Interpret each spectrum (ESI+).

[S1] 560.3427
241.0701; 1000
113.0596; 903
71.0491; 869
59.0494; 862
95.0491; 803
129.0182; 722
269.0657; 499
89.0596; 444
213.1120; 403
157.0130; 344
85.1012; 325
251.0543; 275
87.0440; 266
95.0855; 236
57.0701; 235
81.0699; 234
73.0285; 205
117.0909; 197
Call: Tentative composition C28H50NO10+. Estimated probability 0.85. It comes off at 8.1 min.
Assigned peaks: 57.0701 = C4H9+ | 59.0494 = C3H7O+ | 71.0491 = C4H7O+ | 73.0285 = C3H5O2+ | 81.0699 = C6H9+ | 85.1012 = C6H13+ | 87.0440 = C4H7O2+ | 89.0596 = C4H9O2+ | 95.0491 = C6H7O+ | 95.0855 = C7H11+ | 113.0596 = C6H9O2+ | 117.0909 = C6H13O2+ | 129.0182 = C5H5O4+ | 157.0130 = C6H5O5+ | 213.1120 = C11H17O4+ | 241.0701 = C11H13O6+ | 251.0543 = C12H11O6+ | 269.0657 = C12H13O7+

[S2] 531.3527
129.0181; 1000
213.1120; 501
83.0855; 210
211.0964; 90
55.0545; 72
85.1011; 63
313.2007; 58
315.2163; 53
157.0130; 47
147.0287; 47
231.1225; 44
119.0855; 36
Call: C28H51O9+; most likely C28H50O9 as [M+H]+. No structure assigned. Estimated probability 0.85. It comes off at 8.3 min.
Structure candidates for C28H50O9 [M+H]+, most likely first: CCCCCCOC(=O)CC(CC(=O)OCCCCCCO)(OC(=O)CCC)C(=O)OCCCCCC (in silico), p=0.12 | not listed, p=0.88
Assigned peaks: 55.0545 = C4H7+ | 83.0855 = C6H11+ | 85.1011 = C6H13+ | 129.0181 = C5H5O4+ | 147.0287 = C5H7O5+ | 157.0130 = C6H5O5+ | 211.0964 = C11H15O4+ | 213.1120 = C11H17O4+ | 231.1225 = C11H19O5+ | 313.2007 = C17H29O5+ | 315.2163 = C17H31O5+

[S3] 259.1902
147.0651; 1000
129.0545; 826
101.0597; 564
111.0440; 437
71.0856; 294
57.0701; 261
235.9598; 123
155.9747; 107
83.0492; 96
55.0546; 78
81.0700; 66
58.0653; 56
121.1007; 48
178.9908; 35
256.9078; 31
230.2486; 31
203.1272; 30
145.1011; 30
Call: [M+H]+ of C14H26O4; probably Mono(2-ethylhexyl) adipate, CCCCC(CC)COC(=O)CCCCC(=O)O or a near isomer. Estimated probability 0.81. It comes off at 7.8 min.
Structure candidates for C14H26O4 [M+H]+, most likely first: Mono(2-ethylhexyl) adipate, CCCCC(CC)COC(=O)CCCCC(=O)O, p=0.20 | Diisobutyl adipate, CC(C)COC(=O)CCCCC(=O)OCC(C)C, p=0.04 | not listed, p=0.76
Assigned peaks: 55.0546 = C4H7+ | 57.0701 = C4H9+ | 71.0856 = C5H11+ (C9H16O4 lost) | 81.0700 = C6H9+ (C8H18O4 lost) | 83.0492 = C5H7O+ (C9H20O3 lost) | 101.0597 = C5H9O2+ (C9H18O2 lost) | 111.0440 = C6H7O2+ (C8H20O2 lost) | 121.1007 = C9H13+ (C5H14O4 lost) | 129.0545 = C6H9O3+ (C8H18O lost) | 147.0651 = C6H11O4+ (C8H16 lost)

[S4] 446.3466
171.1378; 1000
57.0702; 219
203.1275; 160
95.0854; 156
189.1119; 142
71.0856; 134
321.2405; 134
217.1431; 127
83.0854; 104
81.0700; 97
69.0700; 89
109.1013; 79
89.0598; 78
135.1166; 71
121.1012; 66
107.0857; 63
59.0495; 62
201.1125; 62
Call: Tentative composition C24H48NO6+. Estimated probability 0.86. It comes off at 8.2 min.
Structure candidates for C24H44O6 [M+NH4]+, most likely first: Sorbitan monooleate, CCCCCCCCC=CCCCCCCCC(=O)OCC(O)C1OCC(O)C1O, p=0.25 | Stearolac, CCCCCCCCCCCCCCCCCC(=O)OC(C)C(=O)OC(C)C(=O)O, p=0.06 | not listed, p=0.69
Assigned peaks: 57.0702 = C4H9+ | 59.0495 = C3H7O+ | 69.0700 = C5H9+ | 71.0856 = C5H11+ | 81.0700 = C6H9+ | 83.0854 = C6H11+ | 95.0854 = C7H11+ | 107.0857 = C8H11+ | 109.1013 = C8H13+ | 121.1012 = C9H13+ | 135.1166 = C10H15+ | 171.1378 = C10H19O2+ | 189.1119 = C9H17O4+ | 201.1125 = C10H17O4+ | 203.1275 = C10H19O4+ | 217.1431 = C11H21O4+

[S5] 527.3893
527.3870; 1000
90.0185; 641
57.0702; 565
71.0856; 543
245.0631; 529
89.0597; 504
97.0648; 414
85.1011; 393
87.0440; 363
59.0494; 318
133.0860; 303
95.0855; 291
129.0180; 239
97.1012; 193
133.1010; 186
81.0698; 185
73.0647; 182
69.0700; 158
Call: By mass alone: 133.1010 C10H13+, 133.0860 C6H13O3+, 129.0180 C5H5O4+, 97.1012 C7H13+, 97.0648 C6H9O+, 95.0855 C7H11+, 89.0597 C4H9O2+, 87.0440 C4H7O2+, 85.1011 C6H13+, 81.0698 C6H9+, 73.0647 C4H9O+, 71.0856 C5H11+, 69.0700 C5H9+, 59.0494 C3H7O+, 57.0702 C4H9+. Commonly read as 133.0860 (polyethylene glycol unit), 89.0597 (polyethylene glycol unit), though other structures fit. Formula: undetermined. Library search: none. It comes off at 8.3 min.

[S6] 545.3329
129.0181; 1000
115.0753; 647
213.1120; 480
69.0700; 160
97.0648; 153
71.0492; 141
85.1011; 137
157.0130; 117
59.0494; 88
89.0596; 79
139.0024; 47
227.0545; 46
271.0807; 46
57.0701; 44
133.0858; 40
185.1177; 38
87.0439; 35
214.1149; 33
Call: Tentative composition C28H49O10+. This ion alone may not settle the call. Estimated probability 0.77. It comes off at 8.0 min.
Assigned peaks: 57.0701 = C4H9+ | 59.0494 = C3H7O+ | 69.0700 = C5H9+ | 71.0492 = C4H7O+ | 85.1011 = C6H13+ | 89.0596 = C4H9O2+ | 97.0648 = C6H9O+ | 115.0753 = C6H11O2+ | 129.0181 = C5H5O4+ | 133.0858 = C6H13O3+ | 157.0130 = C6H5O5+ | 213.1120 = C11H17O4+ | 227.0545 = C10H11O6+ | 271.0807 = C12H15O7+

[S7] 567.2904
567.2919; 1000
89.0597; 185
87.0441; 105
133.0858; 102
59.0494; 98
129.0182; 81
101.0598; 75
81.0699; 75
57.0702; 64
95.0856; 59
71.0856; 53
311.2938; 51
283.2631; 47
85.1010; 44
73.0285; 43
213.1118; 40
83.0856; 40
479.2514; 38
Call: By mass alone: 133.0858 C6H13O3+, 129.0182 C5H5O4+, 101.0598 C5H9O2+, 95.0856 C7H11+, 89.0597 C4H9O2+, 87.0441 C4H7O2+, 85.1010 C6H13+, 83.0856 C6H11+, 81.0699 C6H9+, 73.0285 C3H5O2+, 71.0856 C5H11+, 59.0494 C3H7O+, 57.0702 C4H9+. Commonly read as 133.0858 (polyethylene glycol unit), 89.0597 (polyethylene glycol unit), though other structures fit. Formula candidates: C28H43N2O10+ 0.40. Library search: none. It comes off at 8.5 min.

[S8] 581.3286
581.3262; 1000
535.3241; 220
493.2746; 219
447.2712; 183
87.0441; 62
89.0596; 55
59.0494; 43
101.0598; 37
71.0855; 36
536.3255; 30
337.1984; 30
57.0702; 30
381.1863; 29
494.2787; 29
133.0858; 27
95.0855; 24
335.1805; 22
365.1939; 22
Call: Losses from the precursor: CH2O2 to 535.3241. By mass alone: 133.0858 C6H13O3+, 101.0598 C5H9O2+, 95.0855 C7H11+, 89.0596 C4H9O2+, 87.0441 C4H7O2+, 71.0855 C5H11+, 59.0494 C3H7O+, 57.0702 C4H9+. Commonly read as 89.0596 (polyethylene glycol unit), though other structures fit. Formula: undetermined. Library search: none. It comes off at 8.8 min.

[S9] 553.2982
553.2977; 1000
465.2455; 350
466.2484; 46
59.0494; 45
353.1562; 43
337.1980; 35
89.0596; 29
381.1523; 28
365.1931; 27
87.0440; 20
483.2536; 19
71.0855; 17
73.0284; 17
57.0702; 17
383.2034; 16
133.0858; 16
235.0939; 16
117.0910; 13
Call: Tentative composition C27H46NaO10+. Estimated probability 0.76. It comes off at 7.9 min.
Assigned peaks: 57.0702 = C4H9+ | 59.0494 = C3H7O+ | 71.0855 = C5H11+ | 73.0284 = C3H5O2+ | 87.0440 = C4H7O2+ | 89.0596 = C4H9O2+ | 133.0858 = C6H13O3+ | 235.0939 = C11H16NaO4+ | 337.1980 = C17H30NaO5+ | 353.1562 = C16H26NaO7+ | 365.1931 = C18H30NaO6+ (C9H16O4 lost) | 381.1523 = C17H26NaO8+ (C10H20O2 lost) | 383.2034 = C18H32NaO7+ (C9H14O3 lost) | 465.2455 = C23H38NaO8+ (C4H8O2 lost) | 553.2977 = precursor

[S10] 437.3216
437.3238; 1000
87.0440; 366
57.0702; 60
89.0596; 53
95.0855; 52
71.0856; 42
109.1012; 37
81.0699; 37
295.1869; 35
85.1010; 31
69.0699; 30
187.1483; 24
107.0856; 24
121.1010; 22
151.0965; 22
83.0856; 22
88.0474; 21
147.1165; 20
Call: By mass alone: 151.0965 C6H15O4+, 147.1165 C11H15+, 121.1010 C9H13+, 109.1012 C8H13+, 107.0856 C8H11+, 95.0855 C7H11+, 89.0596 C4H9O2+, 87.0440 C4H7O2+, 85.1010 C6H13+, 83.0856 C6H11+, 81.0699 C6H9+, 71.0856 C5H11+, 69.0699 C5H9+, 57.0702 C4H9+. Formula candidates: C21H45N2O7+ 0.19. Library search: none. It comes off at 8.2 min.

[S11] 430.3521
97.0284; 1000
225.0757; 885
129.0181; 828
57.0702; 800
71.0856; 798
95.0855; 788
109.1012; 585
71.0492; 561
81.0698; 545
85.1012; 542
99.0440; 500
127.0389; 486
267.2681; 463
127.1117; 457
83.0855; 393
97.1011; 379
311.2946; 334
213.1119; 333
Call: Tentative composition C24H48NO5+. Estimated probability 0.59. It comes off at 7.8 min.
Assigned peaks: 57.0702 = C4H9+ | 71.0492 = C4H7O+ | 71.0856 = C5H11+ | 81.0698 = C6H9+ | 83.0855 = C6H11+ | 85.1012 = C6H13+ | 95.0855 = C7H11+ | 97.0284 = C5H5O2+ | 97.1011 = C7H13+ | 99.0440 = C5H7O2+ | 109.1012 = C8H13+ | 127.0389 = C6H7O3+ | 127.1117 = C8H15O+ | 129.0181 = C5H5O4+ | 213.1119 = C11H17O4+ | 267.2681 = C18H35O+ (C6H13NO4 lost) | 311.2946 = C20H39O2+ (C4H9NO3 lost)

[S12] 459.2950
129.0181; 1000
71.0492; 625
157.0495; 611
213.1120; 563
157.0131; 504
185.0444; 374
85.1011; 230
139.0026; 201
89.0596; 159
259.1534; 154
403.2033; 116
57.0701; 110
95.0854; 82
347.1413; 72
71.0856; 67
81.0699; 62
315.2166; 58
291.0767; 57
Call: C24H43O8+; most likely C24H42O8 as [M+H]+. No structure assigned. Estimated probability 0.80. It comes off at 8.7 min.
Structure candidates for C24H42O8 [M+H]+, most likely first: 2-hydroxy-2-(2-octadecanoyloxy-2-oxoethyl)butanedioic acid, CCCCCCCCCCCCCCCCCC(=O)OC(=O)CC(O)(CC(=O)O)C(=O)O, p=0.20 | CCCCCCCCOC(=O)CC(O)(CC(=O)OC(C)=O)C(=O)OCCCCCCCC, p=0.13 | CCCCCCCCCCCCOC(=O)C(O)(CC(=O)O)CC(=O)OC(=O)CCCCC, p=0.10 | not listed, p=0.57
Assigned peaks: 57.0701 = C4H9+ | 71.0492 = C4H7O+ | 71.0856 = C5H11+ | 81.0699 = C6H9+ | 85.1011 = C6H13+ | 89.0596 = C4H9O2+ | 95.0854 = C7H11+ | 129.0181 = C5H5O4+ | 157.0131 = C6H5O5+ | 157.0495 = C7H9O4+ | 185.0444 = C8H9O5+ | 213.1120 = C11H17O4+ | 259.1534 = C13H23O5+ | 315.2166 = C17H31O5+ (C7H12O3 lost)

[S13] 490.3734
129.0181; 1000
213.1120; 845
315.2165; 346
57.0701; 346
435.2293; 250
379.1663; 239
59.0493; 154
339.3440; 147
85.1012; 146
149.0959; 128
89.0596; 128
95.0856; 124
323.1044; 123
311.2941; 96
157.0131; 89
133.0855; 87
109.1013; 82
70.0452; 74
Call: Tentative composition C26H52NO7+. Estimated probability 0.83. It comes off at 8.8 min.
Structure candidates for C26H48O7 [M+NH4]+, most likely first: CCCCCCCCCCOC(=O)CC(O)(CC(=O)OCCCCCCCCCC)C(=O)O, p=0.08 | 3-dodecoxycarbonyl-3-hydroxy-5-octoxy-5-oxopentanoic acid, CCCCCCCCCCCCOC(=O)C(O)(CC(=O)O)CC(=O)OCCCCCCCC, p=0.05 | CCCCCCCCCCOC(=O)CC(O)(CC(=O)OCCCC)C(=O)OCCCCCC, p=0.03 | not listed, p=0.84
Assigned peaks: 57.0701 = C4H9+ | 59.0493 = C3H7O+ | 85.1012 = C6H13+ | 95.0856 = C7H11+ | 109.1013 = C8H13+ | 129.0181 = C5H5O4+ | 149.0959 = C10H13O+ | 157.0131 = C6H5O5+ | 213.1120 = C11H17O4+ | 311.2941 = C20H39O2+ (C6H13NO5 lost) | 315.2165 = C17H31O5+ (C9H21NO2 lost)

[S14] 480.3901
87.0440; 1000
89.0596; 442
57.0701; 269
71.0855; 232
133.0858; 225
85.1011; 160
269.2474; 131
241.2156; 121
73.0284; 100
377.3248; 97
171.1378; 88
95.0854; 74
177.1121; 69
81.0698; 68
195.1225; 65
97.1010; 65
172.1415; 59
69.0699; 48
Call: C25H54NO7+; most likely C25H50O7 as [M+NH4]+. No structure assigned. Estimated probability 0.80. It comes off at 8.1 min.
Structure candidates for C25H50O7 [M+NH4]+, most likely first: CCCCCCCCCCCCCOCCOCCOCCOCCOCCC(=O)OC, p=0.22 | not listed, p=0.78
Assigned peaks: 57.0701 = C4H9+ | 69.0699 = C5H9+ | 71.0855 = C5H11+ | 73.0284 = C3H5O2+ | 81.0698 = C6H9+ | 85.1011 = C6H13+ | 87.0440 = C4H7O2+ | 95.0854 = C7H11+ | 97.1010 = C7H13+ | 171.1378 = C10H19O2+ | 195.1225 = C8H19O5+ | 241.2156 = C15H29O2+ | 377.3248 = C21H45O5+ (C4H9NO2 lost)

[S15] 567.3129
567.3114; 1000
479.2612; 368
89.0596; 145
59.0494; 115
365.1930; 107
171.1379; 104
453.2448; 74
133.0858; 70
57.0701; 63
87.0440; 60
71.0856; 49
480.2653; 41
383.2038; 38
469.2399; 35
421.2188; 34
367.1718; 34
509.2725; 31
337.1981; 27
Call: C28H48NaO10+; most likely C28H48O10 as [M+Na]+. No structure assigned. Estimated probability 0.79. It comes off at 7.8 min.
Assigned peaks: 57.0701 = C4H9+ | 59.0494 = C3H7O+ | 71.0856 = C5H11+ | 87.0440 = C4H7O2+ | 89.0596 = C4H9O2+ | 133.0858 = C6H13O3+ | 171.1379 = C10H19O2+ | 337.1981 = C17H30NaO5+ | 365.1930 = C18H30NaO6+ | 367.1718 = C17H28NaO7+ | 383.2038 = C18H32NaO7+ (C10H16O3 lost) | 421.2188 = C21H34NaO7+ (C7H14O3 lost) | 453.2448 = C22H38NaO8+ (C6H10O2 lost) | 469.2399 = C22H38NaO9+ (C6H10O lost) | 479.2612 = C24H40NaO8+ (C4H8O2 lost) | 567.3114 = precursor

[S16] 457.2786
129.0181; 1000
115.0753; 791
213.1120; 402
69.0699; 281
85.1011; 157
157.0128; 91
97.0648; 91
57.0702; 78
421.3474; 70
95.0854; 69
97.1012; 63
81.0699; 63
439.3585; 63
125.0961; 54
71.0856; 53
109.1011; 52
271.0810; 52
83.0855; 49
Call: By mass alone: 129.0181 C5H5O4+, 125.0961 C8H13O+, 115.0753 C6H11O2+, 109.1011 C8H13+, 97.1012 C7H13+, 97.0648 C6H9O+, 95.0854 C7H11+, 85.1011 C6H13+, 81.0699 C6H9+, 71.0856 C5H11+, 69.0699 C5H9+, 57.0702 C4H9+. Formula: undetermined. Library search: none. It comes off at 8.0 min.

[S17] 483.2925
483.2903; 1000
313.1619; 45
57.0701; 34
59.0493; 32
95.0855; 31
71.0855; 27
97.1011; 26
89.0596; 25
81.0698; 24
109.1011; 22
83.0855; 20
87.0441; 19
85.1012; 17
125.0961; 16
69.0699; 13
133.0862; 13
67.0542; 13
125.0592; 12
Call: Tentative composition C22H39N6O6+. This spectrum alone may not be enough to confirm it. Estimated probability 0.61. It comes off at 8.1 min.
Assigned peaks: 57.0701 = C4H9+ | 59.0493 = C3H7O+ | 67.0542 = C5H7+ | 69.0699 = C5H9+ | 71.0855 = C5H11+ | 81.0698 = C6H9+ | 83.0855 = C6H11+ | 85.1012 = C6H13+ | 87.0441 = C4H7O2+ | 95.0855 = C7H11+ | 97.1011 = C7H13+ | 109.1011 = C8H13+ | 125.0592 = C7H9O2+ | 125.0961 = C8H13O+ | 313.1619 = C12H21N6O4+ (C10H18O2 lost) | 483.2903 = precursor

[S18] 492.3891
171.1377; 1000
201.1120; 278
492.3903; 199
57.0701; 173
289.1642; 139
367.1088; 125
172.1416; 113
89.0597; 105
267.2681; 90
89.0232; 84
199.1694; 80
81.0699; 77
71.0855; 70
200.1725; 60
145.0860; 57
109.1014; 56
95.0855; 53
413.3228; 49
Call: By mass alone: 171.1377 C10H19O2+, 145.0860 C7H13O3+, 109.1014 C8H13+, 95.0855 C7H11+, 89.0597 C4H9O2+, 89.0232 C3H5O3+, 81.0699 C6H9+, 71.0855 C5H11+, 57.0701 C4H9+. Formula candidates: C26H54NO7+ 0.49. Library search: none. It comes off at 8.1 min.

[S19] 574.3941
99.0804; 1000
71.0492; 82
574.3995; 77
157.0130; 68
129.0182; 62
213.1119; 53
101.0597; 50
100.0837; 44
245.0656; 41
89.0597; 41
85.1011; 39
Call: Formula candidates: C30H56NO9+ 0.75. Under C30H56NO9+: fragment formulas: 245.0656 C10H13O7+, 213.1119 C11H17O4+, 157.0130 C6H5O5+, 129.0182 C5H5O4+, 101.0597 C5H9O2+, 99.0804 C6H11O+, 89.0597 C4H9O2+, 71.0492 C4H7O+. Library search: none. It comes off at 8.4 min.

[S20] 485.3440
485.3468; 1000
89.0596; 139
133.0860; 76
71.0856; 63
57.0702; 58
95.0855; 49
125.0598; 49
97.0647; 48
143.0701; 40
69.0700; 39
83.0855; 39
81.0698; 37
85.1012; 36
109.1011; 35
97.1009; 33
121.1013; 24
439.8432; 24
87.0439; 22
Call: C25H50NaO7+; most likely C25H50O7 as [M+Na]+. No structure assigned. This ion alone may not settle the call. Estimated probability 0.71. It comes off at 8.1 min.
Assigned peaks: 57.0702 = C4H9+ | 69.0700 = C5H9+ | 71.0856 = C5H11+ | 81.0698 = C6H9+ | 83.0855 = C6H11+ | 85.1012 = C6H13+ | 87.0439 = C4H7O2+ | 95.0855 = C7H11+ | 97.0647 = C6H9O+ | 97.1009 = C7H13+ | 109.1011 = C8H13+ | 121.1013 = C9H13+ | 125.0598 = C7H9O2+ | 143.0701 = C7H11O3+ | 485.3468 = precursor

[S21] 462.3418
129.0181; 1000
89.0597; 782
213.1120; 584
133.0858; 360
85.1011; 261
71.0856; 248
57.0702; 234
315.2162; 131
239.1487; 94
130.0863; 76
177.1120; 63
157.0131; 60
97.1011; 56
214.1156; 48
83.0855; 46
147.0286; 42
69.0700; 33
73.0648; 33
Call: Tentative composition C24H48NO7+. Estimated probability 0.81. It comes off at 8.8 min.
Structure candidates for C24H44O7 [M+NH4]+, most likely first: Stearyl citrate, CCCCCCCCCCCCCCCCCCOC(=O)CC(O)(CC(=O)O)C(=O)O, p=0.21 | trihexyl 2-hydroxypropane-1,2,3-tricarboxylate, CCCCCCOC(=O)CC(O)(CC(=O)OCCCCCC)C(=O)OCCCCCC, p=0.05 | CCCCCCCCCOC(=O)CC(O)(CC(=O)OCCCCCCCCC)C(=O)O, p=0.04 | 3-decoxycarbonyl-3-hydroxy-5-octoxy-5-oxopentanoic acid, CCCCCCCCCCOC(=O)C(O)(CC(=O)O)CC(=O)OCCCCCCCC, p=0.04 | Citric acid, 2-stearyl ester, CCCCCCCCCCCCCCCCCCOC(=O)C(O)(CC(=O)O)CC(=O)O, p=0.04 | not listed, p=0.62
Assigned peaks: 57.0702 = C4H9+ | 71.0856 = C5H11+ | 83.0855 = C6H11+ | 85.1011 = C6H13+ | 97.1011 = C7H13+ | 129.0181 = C5H5O4+ | 147.0286 = C5H7O5+ | 157.0131 = C6H5O5+ | 213.1120 = C11H17O4+ | 239.1487 = C10H23O6+ | 315.2162 = C17H31O5+ (C7H17NO2 lost)

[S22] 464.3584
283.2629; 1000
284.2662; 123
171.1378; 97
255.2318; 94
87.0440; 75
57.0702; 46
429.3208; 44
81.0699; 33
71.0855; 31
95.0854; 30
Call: Tentative composition C24H50NO7+. This spectrum alone may not be enough to confirm it. Estimated probability 0.79. It comes off at 8.3 min.
Structure candidates for C24H46O7 [M+NH4]+, most likely first: Tetraethylene glycol di(2-ethylhexanoate), CCCCC(CC)C(=O)OCCOCCOCCOCCOC(=O)C(CC)CCCC, p=0.48 | 2-[2-[2-(2-octanoyloxyethoxy)ethoxy]ethoxy]ethyl octanoate, CCCCCCCC(=O)OCCOCCOCCOCCOC(=O)CCCCCCC, p=0.03 | not listed, p=0.49
Assigned peaks: 57.0702 = C4H9+ | 87.0440 = C4H7O2+ | 171.1378 = C10H19O2+ | 255.2318 = C16H31O2+ | 283.2629 = C18H35O2+ (C6H15NO5 lost) | 429.3208 = C24H45O6+ (H2O + NH3 lost)

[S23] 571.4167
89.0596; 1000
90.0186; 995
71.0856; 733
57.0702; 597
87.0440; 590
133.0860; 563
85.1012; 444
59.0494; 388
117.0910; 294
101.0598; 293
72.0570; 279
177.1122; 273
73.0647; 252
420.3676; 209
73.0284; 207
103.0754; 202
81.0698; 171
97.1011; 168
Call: Tentative composition C30H60NaO8+. This spectrum alone may not be enough to confirm it. Estimated probability 0.53. It comes off at 8.4 min.
Assigned peaks: 57.0702 = C4H9+ | 59.0494 = C3H7O+ | 71.0856 = C5H11+ | 73.0284 = C3H5O2+ | 73.0647 = C4H9O+ | 81.0698 = C6H9+ | 85.1012 = C6H13+ | 87.0440 = C4H7O2+ | 97.1011 = C7H13+ | 101.0598 = C5H9O2+ | 103.0754 = C5H11O2+ | 117.0910 = C6H13O2+

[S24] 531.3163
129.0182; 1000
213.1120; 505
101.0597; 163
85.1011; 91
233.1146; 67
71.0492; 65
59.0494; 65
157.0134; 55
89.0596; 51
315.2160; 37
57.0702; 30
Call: Tentative composition C27H47O10+. Estimated probability 0.82. It comes off at 7.9 min.
Assigned peaks: 59.0494 = C3H7O+ | 71.0492 = C4H7O+ | 85.1011 = C6H13+ | 89.0596 = C4H9O2+ | 101.0597 = C5H9O2+ | 129.0182 = C5H5O4+ | 157.0134 = C6H5O5+ | 213.1120 = C11H17O4+

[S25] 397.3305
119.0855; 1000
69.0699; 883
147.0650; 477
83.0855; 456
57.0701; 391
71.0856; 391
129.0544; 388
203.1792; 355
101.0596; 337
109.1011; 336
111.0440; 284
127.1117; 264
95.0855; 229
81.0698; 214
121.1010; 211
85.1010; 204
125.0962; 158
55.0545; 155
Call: [M+H]+ of C24H44O4; best candidate, uncertain: 6-O-[(Z)-non-3-enyl] 1-O-nonyl hexanedioate, CCCCCC=CCCOC(=O)CCCCC(=O)OCCCCCCCCC. Estimated probability 0.59. It comes off at 8.2 min.
Structure candidates for C24H44O4 [M+H]+, most likely first: 6-O-[(Z)-non-3-enyl] 1-O-nonyl hexanedioate, CCCCCC=CCCOC(=O)CCCCC(=O)OCCCCCCCCC, p=0.59 | not listed, p=0.41
Assigned peaks: 55.0545 = C4H7+ | 57.0701 = C4H9+ | 69.0699 = C5H9+ | 71.0856 = C5H11+ | 81.0698 = C6H9+ | 83.0855 = C6H11+ | 85.1010 = C6H13+ | 95.0855 = C7H11+ | 101.0596 = C5H9O2+ | 109.1011 = C8H13+ | 111.0440 = C6H7O2+ | 119.0855 = C9H11+ | 121.1010 = C9H13+ | 125.0962 = C8H13O+ | 127.1117 = C8H15O+ | 129.0544 = C6H9O3+ | 147.0650 = C6H11O4+ | 203.1792 = C15H23+ (C9H22O4 lost)

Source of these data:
Source given for the study: built environment
Instrument: Q Exactive
Preparation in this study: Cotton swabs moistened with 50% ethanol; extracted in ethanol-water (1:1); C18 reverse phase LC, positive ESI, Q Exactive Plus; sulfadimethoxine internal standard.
This injection: extract: 50% ethanol; method: C18 positive ESI Q Exactive Plus; surface location: 2nd floor west lounge; material: whiteboard surface swab; setting: research building
Study: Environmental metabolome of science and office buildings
Keywords: built environment
